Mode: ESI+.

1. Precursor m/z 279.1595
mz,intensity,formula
95.0857,2,
109.1010,3,
137.0964,3,
149.0237,100,C8H5O3+
151.1478,2,
221.1159,2,
261.1473,2,
261.1800,2,
261.2223,3,
262.2245,2,
275.8156,1,
279.1577,11,C16H23O4+ (precursor)
ID: [M+H]+ of C16H22O4; a weak lead is Dibutyl phthalate, CCCCOC(=O)c1ccccc1C(=O)OCCCC or something close to it. Observed at 455 s.
Structure candidates for C16H22O4 [M+H]+, most likely first: Dibutyl phthalate, CCCCOC(=O)c1ccccc1C(=O)OCCCC: 0.51; Diisobutyl phthalate, CC(C)COC(=O)c1ccccc1C(=O)OCC(C)C: 0.07; MEHP, CCCCC(CC)COC(=O)c1ccccc1C(=O)O: 0.05; something else: 0.37

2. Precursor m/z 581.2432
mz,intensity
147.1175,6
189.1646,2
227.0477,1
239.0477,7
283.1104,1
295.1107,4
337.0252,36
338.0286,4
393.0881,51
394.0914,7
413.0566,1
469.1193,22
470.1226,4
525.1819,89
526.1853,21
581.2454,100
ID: Mass differences fit C4H8 to 525.1819. Fragments with one fitting formula: 147.1175 C11H15+. Observed at 466 s.

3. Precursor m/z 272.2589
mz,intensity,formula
95.0855,19,C7H11+
97.1010,4,C7H13+
109.0650,2,
109.1013,12,C8H13+
111.0442,7,
111.1170,3,
121.1025,1,
123.1169,7,C9H15+
124.0699,1,
137.1333,4,C10H17+
139.1119,2,
150.8203,1,
151.9187,2,
167.1068,7,
168.0067,1,
182.0634,2,
193.1974,2,
207.7625,1,
209.1166,2,
211.2063,12,C14H27O+ (C2H7NO lost)
219.1011,2,
244.2638,11,C15H34NO+ (CO lost)
254.2485,36,C16H32NO+ (H2O lost)
255.1256,3,
255.2324,100,C16H31O2+ (NH3 lost)
272.2595,62,C16H34NO2+ (precursor)
ID: C16H34NO2+; most likely C16H33NO2 as [M+H]+. No structure assigned. Observed at 437 s.
Structure candidates for C16H33NO2 [M+H]+, most likely first: Myristoyl Ethanolamide, CCCCCCCCCCCCCC(=O)NCCO: 0.17; something else: 0.83

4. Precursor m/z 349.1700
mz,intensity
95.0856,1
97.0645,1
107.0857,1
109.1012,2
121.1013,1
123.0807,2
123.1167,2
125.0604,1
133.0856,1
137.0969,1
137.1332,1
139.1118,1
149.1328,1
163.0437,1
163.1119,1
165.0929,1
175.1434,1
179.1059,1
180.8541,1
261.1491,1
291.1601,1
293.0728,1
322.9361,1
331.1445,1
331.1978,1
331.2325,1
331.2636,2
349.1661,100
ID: Fragments with one fitting formula: 149.1328 C11H17+, 139.1118 C9H15O+, 137.1332 C10H17+, 137.0969 C9H13O+, 125.0604 C7H9O2+, 123.1167 C9H15+, 123.0807 C8H11O+, 121.1013 C9H13+, 109.1012 C8H13+, 107.0857 C8H11+, 95.0856 C7H11+. Observed at 426 s.

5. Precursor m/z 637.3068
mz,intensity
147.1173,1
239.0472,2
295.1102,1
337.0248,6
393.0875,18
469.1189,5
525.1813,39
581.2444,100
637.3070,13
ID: Formula candidates: C29H49O15+ 0.85. Top candidate: [M+H]+ of C29H48O15. Assuming C29H49O15+: fragments: 581.2444 C25H41O15+, 525.1813 C21H33O15+, 469.1189 C17H25O15+, 393.0875 C11H21O15+, 337.0248 C7H13O15+. Mass differences fit C4H8 to 581.2444. Observed at 493 s.

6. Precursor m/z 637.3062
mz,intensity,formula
147.1175,2,
239.0479,2,
295.1107,1,
337.0253,8,C11H15O8P2+
393.0883,19,C15H23O8P2+
394.0918,2,
469.1193,5,C21H27O8P2+
525.1820,42,C25H35O8P2+
526.1853,7,
581.2453,100,C29H43O8P2+ (C4H8 lost)
582.2488,21,
637.3077,13,C33H51O8P2+ (precursor)
ID: Tentative composition C33H51O8P2+. Observed at 463 s.
Structure candidates for C33H50O8P2 [M+H]+, most likely first: CC(C)(C)c1ccc(OP2(=O)OCC3(CO2)COP(=O)(Oc2ccc(C(C)(C)C)cc2C(C)(C)C)OC3)c(C(C)(C)C)c1: 0.47; something else: 0.53

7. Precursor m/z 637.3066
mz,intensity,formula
147.1171,1,
239.0473,2,
295.1102,1,
337.0248,7,C11H15O8P2+
393.0875,16,C15H23O8P2+
469.1182,5,C21H27O8P2+
525.1812,39,C25H35O8P2+
581.2443,100,C29H43O8P2+ (C4H8 lost)
637.3067,12,C33H51O8P2+ (precursor)
ID: Tentative composition C33H51O8P2+. This ion alone may not settle the call. Observed at 484 s.

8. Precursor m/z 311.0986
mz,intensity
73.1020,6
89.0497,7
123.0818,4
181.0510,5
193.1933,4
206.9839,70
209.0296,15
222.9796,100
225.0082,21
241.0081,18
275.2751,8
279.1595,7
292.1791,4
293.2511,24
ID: Likely siloxane background ion. This scan alone may not settle the call. Observed at 494 s.

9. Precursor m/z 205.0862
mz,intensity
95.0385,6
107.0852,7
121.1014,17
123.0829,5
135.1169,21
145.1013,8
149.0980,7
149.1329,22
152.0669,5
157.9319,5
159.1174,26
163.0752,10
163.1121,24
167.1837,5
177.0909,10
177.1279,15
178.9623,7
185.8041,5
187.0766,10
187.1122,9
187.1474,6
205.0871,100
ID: Composition C12H13O3+; not identified further. This scan alone may not settle the call. Observed at 443 s.

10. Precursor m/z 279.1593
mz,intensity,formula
95.0857,3,
109.1012,3,
123.0816,2,
123.1175,2,
145.1030,2,
149.0236,100,C8H5O3+
159.1167,2,
229.9939,1,
261.2227,2,
279.1564,9,C16H23O4+ (precursor)
ID: [M+H]+ of C16H22O4; a weak lead is Dibutyl phthalate, CCCCOC(=O)c1ccccc1C(=O)OCCCC or something close to it. Observed at 428 s.
Structure candidates for C16H22O4 [M+H]+, most likely first: Dibutyl phthalate, CCCCOC(=O)c1ccccc1C(=O)OCCCC: 0.52; Diisobutyl phthalate, CC(C)COC(=O)c1ccccc1C(=O)OCC(C)C: 0.07; MEHP, CCCCC(CC)COC(=O)c1ccccc1C(=O)O: 0.05; something else: 0.36

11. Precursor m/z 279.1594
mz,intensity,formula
95.0857,2,
109.1017,2,
121.1012,3,
123.1176,2,
137.0969,3,
149.0237,100,C8H5O3+
157.1774,2,
200.7987,2,
211.7515,2,
213.7638,2,
229.2687,2,
261.2191,3,
279.1570,7,C16H23O4+ (precursor)
ID: [M+H]+ of C16H22O4; a weak lead is Dibutyl phthalate, CCCCOC(=O)c1ccccc1C(=O)OCCCC or something close to it. Observed at 440 s.
Structure candidates for C16H22O4 [M+H]+, most likely first: Dibutyl phthalate, CCCCOC(=O)c1ccccc1C(=O)OCCCC: 0.51; Diisobutyl phthalate, CC(C)COC(=O)c1ccccc1C(=O)OCC(C)C: 0.07; MEHP, CCCCC(CC)COC(=O)c1ccccc1C(=O)O: 0.05; something else: 0.37

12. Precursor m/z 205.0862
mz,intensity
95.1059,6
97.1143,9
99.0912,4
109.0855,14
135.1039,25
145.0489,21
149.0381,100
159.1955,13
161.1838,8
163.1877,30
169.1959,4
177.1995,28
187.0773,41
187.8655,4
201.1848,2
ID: Tentative composition C12H13O3+. Observed at 444 s.

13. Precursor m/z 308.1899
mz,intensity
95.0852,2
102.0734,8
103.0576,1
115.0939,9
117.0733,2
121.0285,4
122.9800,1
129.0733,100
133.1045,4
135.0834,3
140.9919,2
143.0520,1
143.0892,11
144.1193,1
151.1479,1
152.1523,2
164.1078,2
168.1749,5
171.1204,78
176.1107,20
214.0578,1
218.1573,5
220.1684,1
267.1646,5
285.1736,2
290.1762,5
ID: Formula candidates: C14H30NO4S+ 0.77. Top candidate: [M+H]+ of C14H29NO4S. Assuming C14H30NO4S+: main product ions: 218.1573 C11H24NOS+, 176.1107 C8H18NOS+, 171.1204 C10H19S+, 168.1749 C11H22N+, 143.0892 C8H15S+, 133.1045 C7H17S+, 129.0733 C7H13S+, 121.0285 C7H5O2+. Observed at 423 s.

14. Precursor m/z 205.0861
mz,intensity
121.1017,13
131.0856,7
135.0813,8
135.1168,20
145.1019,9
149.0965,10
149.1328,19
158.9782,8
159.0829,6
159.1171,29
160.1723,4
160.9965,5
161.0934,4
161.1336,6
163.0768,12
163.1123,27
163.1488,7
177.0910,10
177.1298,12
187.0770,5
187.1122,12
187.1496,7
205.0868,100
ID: Tentative composition C12H13O3+. This scan alone may not settle the call. Observed at 434 s.

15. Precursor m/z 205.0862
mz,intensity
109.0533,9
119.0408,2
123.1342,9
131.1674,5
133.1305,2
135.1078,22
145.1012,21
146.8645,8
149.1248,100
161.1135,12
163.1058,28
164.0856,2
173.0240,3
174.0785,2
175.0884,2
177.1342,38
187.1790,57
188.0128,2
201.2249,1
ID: Composition C12H13O3+; not identified further. This scan alone may not settle the call. Much of the strong signal is not assigned to this ion. Observed at 422 s.

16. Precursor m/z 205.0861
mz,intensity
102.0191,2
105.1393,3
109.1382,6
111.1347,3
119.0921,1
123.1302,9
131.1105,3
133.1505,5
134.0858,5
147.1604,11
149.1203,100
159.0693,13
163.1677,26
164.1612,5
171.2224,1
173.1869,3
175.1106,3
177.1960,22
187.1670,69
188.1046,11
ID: Composition C12H13O3+; not identified further. This scan alone may not settle the call. Much of the strong signal is not assigned to this ion. Observed at 434 s.

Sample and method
Sample origin: Homo sapiens
Instrument: LTQ Velos ETD
Preparation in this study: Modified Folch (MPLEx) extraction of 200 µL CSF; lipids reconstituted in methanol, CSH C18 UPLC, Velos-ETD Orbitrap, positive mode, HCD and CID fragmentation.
Method: lipidomics LC-MS/MS positive mode
Material: cerebrospinal fluid
Clinical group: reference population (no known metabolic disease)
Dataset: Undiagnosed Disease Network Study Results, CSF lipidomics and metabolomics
